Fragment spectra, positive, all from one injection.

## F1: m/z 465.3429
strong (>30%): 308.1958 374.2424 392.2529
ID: Formula candidates: C25H45N4O4+ 0.16. RT = 665 s

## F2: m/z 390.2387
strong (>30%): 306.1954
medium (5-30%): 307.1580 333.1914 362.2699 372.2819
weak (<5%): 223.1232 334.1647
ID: Tentative composition C21H32N3O4+. This scan alone may not settle the call. RT = 668 s.
Fragment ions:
- 306.1954: C20H24N3+ loss of CH8O4
- 307.1580: C20H21NO2+•

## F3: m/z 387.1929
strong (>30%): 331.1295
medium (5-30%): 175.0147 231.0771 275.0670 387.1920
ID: Neutral losses: C4H8 to 331.1295. Formula candidates: C19H32O6P+ 0.33. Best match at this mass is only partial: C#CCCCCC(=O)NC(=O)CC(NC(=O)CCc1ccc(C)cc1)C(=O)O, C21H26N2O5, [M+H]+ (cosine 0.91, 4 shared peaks). RT = 679 s

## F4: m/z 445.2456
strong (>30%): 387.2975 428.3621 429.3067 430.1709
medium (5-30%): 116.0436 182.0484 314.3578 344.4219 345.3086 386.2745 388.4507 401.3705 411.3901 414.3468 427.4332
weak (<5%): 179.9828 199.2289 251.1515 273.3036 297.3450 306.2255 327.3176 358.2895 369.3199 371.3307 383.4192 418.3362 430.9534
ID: Likely siloxane background ion. This scan alone may not settle the call. RT = 681 s

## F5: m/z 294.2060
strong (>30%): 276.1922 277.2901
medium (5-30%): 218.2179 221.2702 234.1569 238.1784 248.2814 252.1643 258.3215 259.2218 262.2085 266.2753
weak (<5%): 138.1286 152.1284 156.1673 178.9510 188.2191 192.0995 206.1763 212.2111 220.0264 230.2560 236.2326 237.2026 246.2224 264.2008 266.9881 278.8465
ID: Tentative composition C17H28NO3+. This scan alone may not settle the call. RT = 683 s

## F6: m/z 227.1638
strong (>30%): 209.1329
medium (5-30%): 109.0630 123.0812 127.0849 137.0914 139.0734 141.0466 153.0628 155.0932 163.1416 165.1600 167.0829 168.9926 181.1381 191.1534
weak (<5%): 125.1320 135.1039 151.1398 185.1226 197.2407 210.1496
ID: Composition C13H23O3+; not identified further. This scan alone may not settle the call. Some main peaks are unassigned, so the spectrum may be mixed. RT = 685 s

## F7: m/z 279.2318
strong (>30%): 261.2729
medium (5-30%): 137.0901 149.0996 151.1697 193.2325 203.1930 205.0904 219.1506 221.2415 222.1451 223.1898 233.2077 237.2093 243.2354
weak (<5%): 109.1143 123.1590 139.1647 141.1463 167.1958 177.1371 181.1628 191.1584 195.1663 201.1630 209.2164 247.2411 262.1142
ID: Composition C18H31O2+; not identified further. This scan alone may not settle the call. Some main peaks are unassigned, so the spectrum may be mixed. RT = 690 s

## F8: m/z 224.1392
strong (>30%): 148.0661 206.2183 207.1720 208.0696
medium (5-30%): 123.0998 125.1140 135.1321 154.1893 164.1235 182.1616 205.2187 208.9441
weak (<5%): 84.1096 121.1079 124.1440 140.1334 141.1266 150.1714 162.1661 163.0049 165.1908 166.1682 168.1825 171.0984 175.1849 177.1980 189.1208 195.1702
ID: Composition C11H18N3O2+; not identified further. This scan alone may not settle the call. Some main peaks are unassigned, so the spectrum may be mixed. RT = 700 s

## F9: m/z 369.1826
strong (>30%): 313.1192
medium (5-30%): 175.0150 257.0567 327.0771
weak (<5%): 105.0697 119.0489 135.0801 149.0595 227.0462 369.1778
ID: Tentative composition C21H25N2O4+. RT = 703 s.
Fragment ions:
- 119.0489: C8H7O+
- 257.0567: C13H9N2O4+
- 313.1192: C17H17N2O4+ loss of C4H8
- 369.1778: precursor

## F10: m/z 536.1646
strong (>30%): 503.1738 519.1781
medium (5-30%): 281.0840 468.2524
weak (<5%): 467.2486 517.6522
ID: Likely siloxane background ion. This scan alone may not settle the call. RT = 712 s

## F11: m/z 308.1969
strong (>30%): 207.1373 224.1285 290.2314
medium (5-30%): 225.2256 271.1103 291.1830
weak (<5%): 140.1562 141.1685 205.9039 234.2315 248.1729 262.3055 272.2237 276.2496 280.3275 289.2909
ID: Tentative composition C16H26N3O3+. RT = 719 s.
Fragment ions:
- 207.1373: C13H19O2+
- 224.1285: C12H18NO3+ loss of C4H8N2

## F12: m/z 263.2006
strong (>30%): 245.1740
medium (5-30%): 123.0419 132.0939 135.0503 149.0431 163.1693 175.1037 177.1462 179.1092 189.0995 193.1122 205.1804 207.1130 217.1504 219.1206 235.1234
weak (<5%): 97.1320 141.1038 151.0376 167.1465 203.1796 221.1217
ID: Tentative composition C17H27O2+. This scan alone may not settle the call. Some main peaks are unassigned, so the spectrum may be mixed. RT = 727 s

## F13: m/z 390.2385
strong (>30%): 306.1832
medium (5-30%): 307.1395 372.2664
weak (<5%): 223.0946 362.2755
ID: Composition C21H32N3O4+; not identified further. This scan alone may not settle the call. RT = 732 s

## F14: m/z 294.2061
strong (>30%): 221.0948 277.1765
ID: Composition C17H28NO3+; not identified further. This scan alone may not settle the call. RT = 749 s

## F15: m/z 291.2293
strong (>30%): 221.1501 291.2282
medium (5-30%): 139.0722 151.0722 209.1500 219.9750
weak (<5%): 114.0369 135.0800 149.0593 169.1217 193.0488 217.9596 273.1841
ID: Likely formula C17H32O2 ([M+Na]+, ion C17H32NaO2+). This ion alone may not settle the call. RT = 752 s.
Fragment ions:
- 139.0722: C6H12NaO2+
- 151.0722: C7H12NaO2+
- 209.1500: C11H22NaO2+ loss of C6H10
- 221.1501: C12H22NaO2+ loss of C5H10
- 291.2282: precursor

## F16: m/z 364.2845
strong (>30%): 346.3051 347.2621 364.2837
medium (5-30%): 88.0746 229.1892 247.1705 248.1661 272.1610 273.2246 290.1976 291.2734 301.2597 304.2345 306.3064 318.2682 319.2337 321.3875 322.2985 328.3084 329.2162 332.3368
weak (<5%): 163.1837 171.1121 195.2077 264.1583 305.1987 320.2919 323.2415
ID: Tentative composition C22H38NO3+. RT = 759 s

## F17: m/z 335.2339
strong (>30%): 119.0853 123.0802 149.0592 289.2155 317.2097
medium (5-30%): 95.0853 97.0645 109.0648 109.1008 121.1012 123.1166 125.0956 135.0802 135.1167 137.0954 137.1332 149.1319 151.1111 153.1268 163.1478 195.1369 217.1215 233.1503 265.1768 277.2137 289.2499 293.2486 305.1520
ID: Small ions: 163.1478 C12H19+, 149.1319 C11H17+, 137.1332 C10H17+, 135.1167 C10H15+, 123.1166 C9H15+, 121.1012 C9H13+, 119.0853 C9H11+, 109.1008 C8H13+, 95.0853 C7H11+. RT = 761 s

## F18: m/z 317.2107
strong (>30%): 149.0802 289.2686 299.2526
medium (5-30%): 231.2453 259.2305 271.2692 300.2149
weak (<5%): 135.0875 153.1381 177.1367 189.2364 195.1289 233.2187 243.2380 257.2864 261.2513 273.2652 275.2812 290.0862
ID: Composition C20H29O3+; not identified further. This scan alone may not settle the call. Some main peaks are unassigned, so the spectrum may be mixed. RT = 764 s

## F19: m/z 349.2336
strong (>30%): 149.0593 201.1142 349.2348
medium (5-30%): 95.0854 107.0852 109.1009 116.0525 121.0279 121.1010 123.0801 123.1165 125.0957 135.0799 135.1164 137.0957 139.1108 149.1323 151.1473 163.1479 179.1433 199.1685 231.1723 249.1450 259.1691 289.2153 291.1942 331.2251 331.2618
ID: Small ions: 163.1479 C12H19+, 149.1323 C11H17+, 135.1164 C10H15+, 123.1165 C9H15+, 121.1010 C9H13+, 109.1009 C8H13+, 107.0852 C8H11+, 95.0854 C7H11+. RT = 768 s

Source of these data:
Organism or sample type: Homo sapiens
Acquired on: LTQ Orbitrap Velos
Treatment: icMERS-CoV infection
Method: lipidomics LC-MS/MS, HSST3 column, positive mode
Material: primary lung fibroblasts
Time: 36 h
Data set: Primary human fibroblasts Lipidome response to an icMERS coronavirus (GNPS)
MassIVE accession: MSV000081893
